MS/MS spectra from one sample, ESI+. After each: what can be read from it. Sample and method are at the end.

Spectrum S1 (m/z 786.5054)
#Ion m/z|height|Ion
786.504|16|C43H74NNaO8P+ precursor
784.581|8|
783.569|3|
782.567|2|
744.465|5|
743.463|7|C41H69NaO8P+ loss of C2H5N
729.478|2|
724.492|2|
723.492|1|
649.523|2|
647.492|1|
646.488|8|
645.487|17|
624.514|2|
623.501|7|
600.499|2|
599.504|2|
577.518|1|
415.218|2|
186.076|2|
185.075|7|
184.072|100|
164.008|12|C2H8NNaO4P+
146.982|6|C2H5NaO4P+
145.997|1|
124.999|2|
120.966|5|
86.097|2|
Annotation: Tentative composition C43H74NNaO8P+. Class: Glycerophospholipids. Eluted at 10.2 min.

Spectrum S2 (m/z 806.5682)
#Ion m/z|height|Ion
806.569|67|C46H81NO8P+ precursor
804.541|13|
803.535|20|
780.529|7|
750.514|13|
749.509|30|C43H74O8P+ loss of C3H7N
749.451|6|
748.498|25|
747.493|55|C43H72O8P+ loss of C3H9N
744.459|7|
742.521|5|
626.521|12|
625.519|23|
624.504|22|
623.504|37|
621.476|13|
620.472|15|
619.474|9|
604.537|4|
603.524|8|
602.524|11|
601.520|24|C39H69O4+
226.949|7|
184.073|19|
164.991|11|
146.981|100|
95.087|5|
86.097|13|C5H12N+
Annotation: Tentative composition C46H81NO8P+. Class: Glycerophospholipids. Eluted at 10.3 min.

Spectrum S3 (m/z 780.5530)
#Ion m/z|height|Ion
780.552|76|C42H80NNaO8P+ precursor
724.496|5|
723.489|17|C39H73NaO8P+ loss of C3H7N
722.483|22|
721.479|49|C39H71NaO8P+ loss of C3H9N
600.502|4|
599.498|14|
598.490|20|
597.485|47|
578.521|3|
577.518|9|
576.507|10|
575.503|28|
467.251|1|
465.237|4|
441.235|2|
389.306|2|
239.236|3|
185.075|2|
184.072|84|
164.992|7|C2H7NaO5P+
147.985|3|
146.981|100|C2H5NaO4P+
124.999|1|
123.117|2|
109.102|2|
95.087|2|
86.098|11|
Annotation: Tentatively the lipid PC 34:2 (C42H80NO8P, [M+Na]+). Eluted at 9.9 min.

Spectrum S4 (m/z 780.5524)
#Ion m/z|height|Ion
780.552|57|C42H80NNaO8P+ precursor
725.503|1|
724.496|5|
723.492|16|C39H73NaO8P+ loss of C3H7N
722.481|17|
721.479|38|C39H71NaO8P+ loss of C3H9N
600.502|4|
599.499|14|
598.489|16|
597.486|40|
578.522|2|
577.517|8|
576.508|9|
575.503|21|
478.329|1|
467.252|1|
465.237|2|
441.238|2|
239.235|2|
185.076|5|
184.073|100|
164.991|5|C2H7NaO5P+
147.985|2|
146.981|79|C2H5NaO4P+
125.000|2|
95.087|1|
86.098|10|
Annotation: Tentative composition C42H80NNaO8P+. Class: Glycerophospholipids. Eluted at 9.3 min.

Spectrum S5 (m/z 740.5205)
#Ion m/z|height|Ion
740.521|66|C39H76NNaO8P+ precursor
738.530|8|
737.490|20|
737.158|10|
698.477|9|C36H70NNaO8P+ loss of C3H6
697.482|36|C37H71NaO8P+ loss of C2H5N
683.501|22|
682.490|8|
604.540|20|C35H75NO4P+
603.533|84|C37H72NaO4+
601.525|9|
600.504|22|
599.498|45|C37H68NaO4+
598.487|15|C38H64NO4+
597.487|39|
578.517|16|
577.516|46|
558.487|8|
361.273|8|
311.256|13|
265.248|13|C16H34NaO+
247.242|10|C18H31+
185.079|10|C7H14NaO4+
184.072|100|
164.007|83|C2H8NNaO4P+
146.981|11|C2H5NaO4P+
120.966|30|
95.085|12|C7H11+
Annotation: Tentative composition C39H76NNaO8P+. Class: Glycerophospholipids. Eluted at 9.8 min.

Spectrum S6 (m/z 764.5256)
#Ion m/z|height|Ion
762.595|3|
762.503|4|
761.587|6|
760.579|2|
723.493|2|
710.521|2|
709.514|4|
707.505|4|
628.535|5|
627.534|26|C41H71O4+
625.515|4|
624.507|7|
623.504|16|C41H67O4+
603.536|3|
342.309|2|
341.303|9|C21H41O3+
337.273|6|C21H37O3+
330.276|3|
203.179|2|
186.077|3|
185.076|17|
184.072|100|
164.008|6|
146.982|5|
125.000|2|
120.966|2|
91.056|1|
86.099|2|
Annotation: Tentative composition C43H75NO8P+. Class: Glycerophospholipids. Eluted at 9.9 min.

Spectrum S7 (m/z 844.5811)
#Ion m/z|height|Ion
844.584|100|C47H84NNaO8P+ precursor
781.566|9|
781.520|5|
780.545|19|
721.483|11|
184.073|8|
146.982|12|C2H5NaO4P+
Annotation: Tentative composition C47H84NNaO8P+. Eluted at 10.0 min.

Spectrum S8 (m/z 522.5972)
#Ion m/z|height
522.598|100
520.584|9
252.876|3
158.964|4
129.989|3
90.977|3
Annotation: Composition C36H76N+; not identified further. Eluted at 10.7 min.

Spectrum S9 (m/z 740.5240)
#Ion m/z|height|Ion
740.520|24|C41H75NO8P+ precursor
738.503|9|
737.505|13|
698.483|8|
697.475|11|C39H70O8P+ loss of C2H5N
684.506|7|
683.470|17|
682.481|23|C38H69NO7P+ loss of C3H6O
679.471|6|C39H68O7P+ loss of C2H7NO
604.538|17|
603.535|100|C39H71O4+
601.518|6|C39H69O4+
600.504|28|
599.500|61|C39H67O4+
597.492|10|C39H65O4+
577.520|22|C37H69O4+
559.481|10|
558.488|21|C36H64NO3+
538.490|6|
339.282|7|
338.278|6|
308.291|7|
265.247|9|
184.073|48|
164.007|43|
146.981|22|
120.965|10|
86.096|7|C5H12N+
Annotation: Composition C41H75NO8P+; not identified further. Class: Glycerophospholipids. A better scan would help confirm this. Eluted at 10.0 min.

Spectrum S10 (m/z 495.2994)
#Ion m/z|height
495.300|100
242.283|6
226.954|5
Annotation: Composition C29H45NaO3P+; not identified further. This ion alone may not settle the call. Eluted at 9.2 min.

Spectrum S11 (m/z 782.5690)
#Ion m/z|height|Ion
782.568|25|C42H82NNaO8P+ precursor
780.552|24|
725.503|1|
724.497|5|
723.493|11|C39H73NaO8P+ loss of C3H9N
722.482|7|
721.479|15|
600.505|3|
599.500|8|
598.489|6|
597.486|14|
578.523|2|
577.519|5|
576.508|3|
575.503|7|
185.075|5|
184.072|100|
164.992|2|
146.981|34|C2H5NaO4P+
124.999|1|
86.098|4|
Annotation: Tentative composition C42H82NNaO8P+. Class: Glycerophospholipids. Eluted at 9.3 min.

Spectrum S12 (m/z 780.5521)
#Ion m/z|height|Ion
780.552|61|C42H80NNaO8P+ precursor
778.584|3|
777.533|4|
724.498|3|
723.494|10|C39H73NaO8P+ loss of C3H7N
722.483|16|
721.481|33|C39H71NaO8P+ loss of C3H9N
599.499|14|
598.489|13|C33H70NNaO4P+
597.487|24|
577.514|6|
576.513|8|
575.504|15|
226.952|4|
185.075|5|
184.072|100|
164.992|3|
146.981|74|C2H5NaO4P+
124.998|4|
86.097|4|C5H12N+
Annotation: Tentative composition C42H80NNaO8P+. Class: Glycerophospholipids. Eluted at 10.4 min.

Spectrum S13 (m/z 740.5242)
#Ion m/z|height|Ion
740.523|30|C41H75NO8P+ precursor
738.512|8|
737.502|23|
697.473|8|
684.488|7|
683.482|17|
682.479|39|C38H69NO7P+ loss of C3H6O
604.542|30|
603.533|100|C39H71O4+
601.511|19|
600.505|31|
599.501|90|C39H67O4+
597.473|11|
578.521|10|
577.511|17|
574.501|7|
559.477|19|
558.486|31|C36H64NO3+
537.491|15|
337.270|7|
263.234|15|
184.073|43|
164.007|49|
146.983|29|
120.965|26|
109.102|10|C8H13+
95.087|17|
86.097|8|C5H12N+
Annotation: Tentative composition C41H75NO8P+. Class: Glycerophospholipids. A better scan would help confirm this. Eluted at 10.0 min.

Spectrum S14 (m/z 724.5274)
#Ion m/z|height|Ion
722.508|12|
721.357|11|
679.462|9|C37H69NaO7P+ loss of C2H7N
669.449|40|
668.490|12|
666.482|17|
665.463|12|
664.472|30|C36H68NNaO6P+ loss of C3H8O
586.526|11|
585.516|18|
546.459|10|
545.457|44|
542.489|9|
541.481|12|
540.477|39|
523.470|38|
361.271|35|
339.323|16|C22H43O2+
339.290|16|
338.276|9|
337.273|44|
311.296|10|C20H39O2+
279.267|11|
185.076|13|
184.072|85|
164.009|16|C2H8NNaO4P+
146.981|100|C2H5NaO4P+
86.097|9|C5H12N+
Annotation: Tentative composition C39H76NNaO7P+. Eluted at 9.2 min.

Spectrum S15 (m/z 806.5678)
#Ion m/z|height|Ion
806.568|83|C44H82NNaO8P+ precursor
804.556|6|
750.512|9|
749.507|26|C41H75NaO8P+ loss of C3H7N
748.497|24|
747.495|52|C41H73NaO8P+ loss of C3H9N
746.489|2|
745.478|5|
626.519|8|
625.516|23|
624.504|22|
623.501|51|
622.491|2|
621.484|7|
604.530|3|
603.534|11|
602.526|8|
601.521|20|
599.498|2|
467.253|2|
465.235|4|
265.250|2|
185.075|2|
184.072|52|
164.992|7|C2H7NaO5P+
147.985|3|
146.981|100|C2H5NaO4P+
86.098|11|
Annotation: Tentative composition C44H82NNaO8P+. Class: Glycerophospholipids. Eluted at 9.8 min.

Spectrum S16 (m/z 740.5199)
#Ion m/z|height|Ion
740.521|69|C39H76NNaO8P+ precursor
738.549|14|
737.494|15|
737.153|21|
736.825|9|
698.485|18|
697.478|42|C37H71NaO8P+ loss of C2H5N
684.492|7|
683.500|23|
681.485|7|
604.533|21|C38H70NO4+
603.536|69|
601.521|15|
600.512|22|
599.501|50|C37H68NaO4+
598.495|32|
597.486|54|
578.520|27|
577.522|53|C37H69O4+
537.521|9|C35H69O3+
361.274|11|C23H37O3+
311.259|13|C19H35O3+
265.252|8|C18H33O+
203.179|10|C15H23+
184.072|100|
164.009|100|C2H8NNaO4P+
146.983|18|
120.965|26|
Annotation: Tentative composition C39H76NNaO8P+. Class: Glycerophospholipids. Eluted at 9.8 min.

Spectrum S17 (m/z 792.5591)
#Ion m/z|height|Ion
790.565|8|
782.567|6|
781.557|6|
780.555|13|
746.491|6|
737.450|6|
735.462|6|
734.518|11|
733.513|23|C43H74O7P+ loss of C2H5NO
721.479|8|C41H70O8P+ loss of C4H9N
654.554|5|
653.544|15|
652.541|15|C39H75NO4P+
651.533|34|
650.519|5|
621.489|6|
611.466|7|
609.520|5|
606.555|18|
605.550|43|C39H73O4+
604.538|8|
597.485|9|
587.539|6|C39H71O3+
185.075|10|
184.072|100|
164.009|6|
146.981|47|
86.099|6|
Annotation: Tentative composition C45H79NO8P+. A better scan would help confirm this. Eluted at 9.4 min.

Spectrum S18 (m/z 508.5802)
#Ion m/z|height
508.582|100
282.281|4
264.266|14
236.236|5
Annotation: Tentative composition C35H74N+. A better scan would help confirm this. Eluted at 10.2 min.

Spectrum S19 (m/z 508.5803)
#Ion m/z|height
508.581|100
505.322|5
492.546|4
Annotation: Tentative composition C35H74N+. A better scan would help confirm this. Eluted at 10.2 min.

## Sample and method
Sample origin: Mus musculus
Mass spectrometer: impact
Preparation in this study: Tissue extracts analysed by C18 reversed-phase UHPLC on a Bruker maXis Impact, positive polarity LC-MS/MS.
Run details: method: C18 RP-UHPLC positive maXis Impact; treatment: GBS colonization; material: cervix
